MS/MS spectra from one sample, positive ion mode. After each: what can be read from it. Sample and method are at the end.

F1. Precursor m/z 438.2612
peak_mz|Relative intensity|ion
74.900|30|
83.050|37|C5H7O+
89.060|50|
133.086|42|
239.149|38|
251.852|34|
297.242|100|C18H33O3+
Annotation: Tentative composition C25H37NNaO4+. The call may need more than this one scan. Confidence 0.63. The spectrum may be mixed. Retention 2.0 min. Collision energy 30.

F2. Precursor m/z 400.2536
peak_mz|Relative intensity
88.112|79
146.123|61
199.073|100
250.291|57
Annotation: Tentative composition C18H40O7P+. What was isolated is the M+1 isotope of that ion. The spectrum may be mixed. Retention 2.1 min. Collision energy 30.

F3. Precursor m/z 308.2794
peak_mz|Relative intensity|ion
52.030|32|
71.086|45|C5H11+
89.060|59|
135.890|37|
151.097|100|C6H15O4+
151.112|47|C10H15O+
Annotation: Ion C16H38NO4+, likely [M+NH4]+ of C16H34O4; structure open. Confidence 0.89. The spectrum may be mixed. Retention 2.1 min. Collision energy 30.
Candidates for C16H34O4 [M+NH4]+, with the chance of each: 11% 2-[2-(2-decoxyethoxy)ethoxy]ethanol, CCCCCCCCCCOCCOCCOCCO; 9% 2-[2-[2-(3-methylnonoxy)ethoxy]ethoxy]ethanol, CCCCCCC(C)CCOCCOCCOCCO; 6% 2-[2-(2-decan-2-yloxyethoxy)ethoxy]ethanol, CCCCCCCCC(C)OCCOCCOCCO; 74% something else

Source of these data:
Organism: Caenorhabditis elegans
Acquired on: Thermo Orbitrap ID-X Tribrid
Method: positive mode lipidomics, C18
Genotype: wild type
Time: day 1 adult
Medium: NGM plates with OP50, 51 mM NaCl
Material: whole worms (day 1 adults)
Sample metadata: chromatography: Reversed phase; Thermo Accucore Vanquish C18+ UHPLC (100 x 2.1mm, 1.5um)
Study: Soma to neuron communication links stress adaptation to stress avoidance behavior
